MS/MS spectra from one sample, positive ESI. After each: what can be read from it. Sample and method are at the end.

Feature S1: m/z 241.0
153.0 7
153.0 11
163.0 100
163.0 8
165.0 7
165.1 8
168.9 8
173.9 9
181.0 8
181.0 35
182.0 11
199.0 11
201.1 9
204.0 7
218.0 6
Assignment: Reads as inorganic or metal-containing ion. Retention time: 1.1 min.

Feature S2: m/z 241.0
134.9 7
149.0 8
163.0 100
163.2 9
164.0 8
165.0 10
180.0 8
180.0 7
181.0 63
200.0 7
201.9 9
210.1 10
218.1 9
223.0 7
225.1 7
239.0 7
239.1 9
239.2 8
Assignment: Reads as inorganic or metal-containing ion. This scan alone may not settle the call. Retention time: 2.7 min.

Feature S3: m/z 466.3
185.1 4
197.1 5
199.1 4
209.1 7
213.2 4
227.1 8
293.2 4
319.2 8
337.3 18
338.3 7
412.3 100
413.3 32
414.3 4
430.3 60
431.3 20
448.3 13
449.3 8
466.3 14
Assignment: Likely glycocholic acid, CC(CCC(=O)NCC(=O)O)C1CCC2C3C(O)CC4CC(O)CCC4(C)C3CC(O)C12C (C26H43NO6, [M+H]+). Likely class: Steroids and steroid derivatives. Retention time: 3.0 min.
Chance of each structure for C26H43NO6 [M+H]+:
- glycocholic acid, CC(CCC(=O)NCC(=O)O)C1CCC2C3C(O)CC4CC(O)CCC4(C)C3CC(O)C12C (0.89)
- none of these (0.11)

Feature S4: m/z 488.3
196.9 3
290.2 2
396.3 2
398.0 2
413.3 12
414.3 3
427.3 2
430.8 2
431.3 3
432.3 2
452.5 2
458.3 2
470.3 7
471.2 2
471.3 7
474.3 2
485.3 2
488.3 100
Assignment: Ion formula probably C26H43NNaO6+. This scan alone may not settle the call. Retention time: 3.0 min.

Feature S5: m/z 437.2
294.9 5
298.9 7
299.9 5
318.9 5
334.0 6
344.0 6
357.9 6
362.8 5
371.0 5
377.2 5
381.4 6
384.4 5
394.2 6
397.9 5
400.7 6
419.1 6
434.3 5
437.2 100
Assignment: Ion formula probably C24H30NaO6+. This ion alone may not settle the call. Retention time: 4.3 min.

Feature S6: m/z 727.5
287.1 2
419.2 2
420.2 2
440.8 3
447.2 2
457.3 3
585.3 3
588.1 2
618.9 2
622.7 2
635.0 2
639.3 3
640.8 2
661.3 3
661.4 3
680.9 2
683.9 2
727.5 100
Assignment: Ion formula probably C38H62N4NaO8+. The selected precursor is its M+2 isotope peak. Retention time: 6.3 min.

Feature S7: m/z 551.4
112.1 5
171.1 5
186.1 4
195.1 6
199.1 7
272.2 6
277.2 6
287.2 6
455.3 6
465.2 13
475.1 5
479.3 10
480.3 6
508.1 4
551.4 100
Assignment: C29H52NaO8+; most likely C29H52O8 as [M+Na]+. No structure assigned. This ion alone may not settle the call. Retention time: 6.4 min.

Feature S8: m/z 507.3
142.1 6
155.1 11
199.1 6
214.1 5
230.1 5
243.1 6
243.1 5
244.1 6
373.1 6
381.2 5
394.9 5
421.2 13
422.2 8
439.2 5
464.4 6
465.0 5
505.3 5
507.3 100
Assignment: [M+H]+ of C29H46O7; a weak lead is CCCCCCCC(=O)OC1CCC2(C)OC2C(O)C2=C(C)C(=O)OC2(OC)CC(C)=CCCC1C or something close to it. Retention time: 6.4 min.

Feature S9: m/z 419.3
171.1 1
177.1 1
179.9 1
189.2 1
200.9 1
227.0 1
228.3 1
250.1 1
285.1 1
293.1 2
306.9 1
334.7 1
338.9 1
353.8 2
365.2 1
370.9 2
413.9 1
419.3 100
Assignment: Ion formula probably C23H40NaO5+. This ion alone may not settle the call. Retention time: 6.5 min.

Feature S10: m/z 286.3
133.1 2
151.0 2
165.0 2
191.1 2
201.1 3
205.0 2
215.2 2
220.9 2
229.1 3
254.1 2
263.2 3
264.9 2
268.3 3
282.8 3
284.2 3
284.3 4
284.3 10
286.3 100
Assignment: Ion formula probably C18H40NO+. This scan alone may not settle the call. Retention time: 7.0 min.

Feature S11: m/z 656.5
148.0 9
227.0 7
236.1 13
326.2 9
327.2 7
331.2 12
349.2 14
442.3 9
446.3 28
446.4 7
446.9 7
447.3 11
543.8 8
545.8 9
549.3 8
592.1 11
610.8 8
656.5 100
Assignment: Ion formula probably C38H74NO7+. Retention time: 7.1 min.

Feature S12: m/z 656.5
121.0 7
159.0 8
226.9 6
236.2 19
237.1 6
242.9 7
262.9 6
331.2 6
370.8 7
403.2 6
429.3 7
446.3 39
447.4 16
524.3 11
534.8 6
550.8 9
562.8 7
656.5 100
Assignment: Ion formula probably C38H74NO7+. Retention time: 7.6 min.

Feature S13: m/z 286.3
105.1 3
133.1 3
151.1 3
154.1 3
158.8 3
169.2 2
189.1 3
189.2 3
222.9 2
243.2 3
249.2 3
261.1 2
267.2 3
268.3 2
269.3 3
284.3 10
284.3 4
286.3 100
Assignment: Ion formula probably C18H40NO+. This scan alone may not settle the call. Retention time: 8.0 min.

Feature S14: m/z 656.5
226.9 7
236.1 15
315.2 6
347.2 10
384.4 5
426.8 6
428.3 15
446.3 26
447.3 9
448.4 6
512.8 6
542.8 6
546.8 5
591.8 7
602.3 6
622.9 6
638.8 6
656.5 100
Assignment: Ion formula probably C38H74NO7+. Retention time: 8.1 min.

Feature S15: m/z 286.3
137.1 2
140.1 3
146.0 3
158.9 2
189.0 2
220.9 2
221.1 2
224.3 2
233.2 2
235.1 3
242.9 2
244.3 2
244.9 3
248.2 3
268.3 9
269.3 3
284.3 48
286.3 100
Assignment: Ion formula probably C18H40NO+. This scan alone may not settle the call. Retention time: 9.0 min.

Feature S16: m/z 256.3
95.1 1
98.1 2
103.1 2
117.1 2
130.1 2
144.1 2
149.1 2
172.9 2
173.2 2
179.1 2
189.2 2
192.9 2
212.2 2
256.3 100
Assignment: Ion formula probably C16H34NO+. This scan alone may not settle the call. Retention time: 9.2 min.

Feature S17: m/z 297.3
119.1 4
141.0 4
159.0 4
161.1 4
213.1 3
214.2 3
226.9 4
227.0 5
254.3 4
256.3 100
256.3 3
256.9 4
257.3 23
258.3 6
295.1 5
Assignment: Ion formula probably C18H37N2O+. This scan alone may not settle the call. Retention time: 9.3 min.

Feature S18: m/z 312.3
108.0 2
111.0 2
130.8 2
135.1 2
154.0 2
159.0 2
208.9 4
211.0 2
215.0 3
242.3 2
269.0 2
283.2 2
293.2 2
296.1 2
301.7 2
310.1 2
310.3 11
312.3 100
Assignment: Ion formula probably C20H42NO+. This scan alone may not settle the call. Retention time: 9.6 min.

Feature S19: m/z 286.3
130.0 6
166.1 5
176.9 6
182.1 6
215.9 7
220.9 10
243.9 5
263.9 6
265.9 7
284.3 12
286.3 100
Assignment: Ion formula C18H40NO+; adduct and structure open. This scan alone may not settle the call. Retention time: 9.6 min.

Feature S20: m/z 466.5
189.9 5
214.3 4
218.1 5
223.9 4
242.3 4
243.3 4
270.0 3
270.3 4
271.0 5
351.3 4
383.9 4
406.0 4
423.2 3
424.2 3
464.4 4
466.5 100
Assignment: Ion formula probably C32H68N+. This scan alone may not settle the call. Retention time: 9.6 min.

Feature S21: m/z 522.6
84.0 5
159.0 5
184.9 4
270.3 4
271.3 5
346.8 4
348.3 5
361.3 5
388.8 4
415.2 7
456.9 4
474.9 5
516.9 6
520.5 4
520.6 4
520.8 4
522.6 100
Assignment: Ion formula probably C36H76N+. This scan alone may not settle the call. Retention time: 9.6 min.

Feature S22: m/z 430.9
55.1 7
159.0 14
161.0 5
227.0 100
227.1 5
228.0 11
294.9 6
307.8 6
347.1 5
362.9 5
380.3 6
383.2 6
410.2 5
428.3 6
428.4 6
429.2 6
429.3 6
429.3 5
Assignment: Reads as inorganic or metal-containing ion. Retention time: 9.9 min.

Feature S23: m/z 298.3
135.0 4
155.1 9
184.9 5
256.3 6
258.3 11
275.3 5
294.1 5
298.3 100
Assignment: Ion formula probably C19H40NO+. This scan alone may not settle the call. Retention time: 9.9 min.

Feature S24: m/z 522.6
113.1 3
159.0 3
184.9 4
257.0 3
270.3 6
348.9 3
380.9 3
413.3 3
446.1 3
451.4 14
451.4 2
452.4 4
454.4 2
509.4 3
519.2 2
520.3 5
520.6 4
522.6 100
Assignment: Ion formula probably C36H76N+. This scan alone may not settle the call. Retention time: 10.2 min.

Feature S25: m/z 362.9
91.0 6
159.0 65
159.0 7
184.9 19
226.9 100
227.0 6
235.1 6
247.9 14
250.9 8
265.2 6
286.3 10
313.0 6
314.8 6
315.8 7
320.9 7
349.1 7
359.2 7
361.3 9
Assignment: Reads as inorganic or metal-containing ion. This scan alone may not settle the call. Retention time: 10.2 min.

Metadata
Source: Cyanobacteria
Acquired on: maXis
Study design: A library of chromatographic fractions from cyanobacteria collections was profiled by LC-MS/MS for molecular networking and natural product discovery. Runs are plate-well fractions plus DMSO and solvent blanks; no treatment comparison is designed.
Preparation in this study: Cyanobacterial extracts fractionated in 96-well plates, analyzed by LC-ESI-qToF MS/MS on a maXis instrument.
Method: LC-ESI-qToF MS/MS, maXis
Title: Cyanobacteria
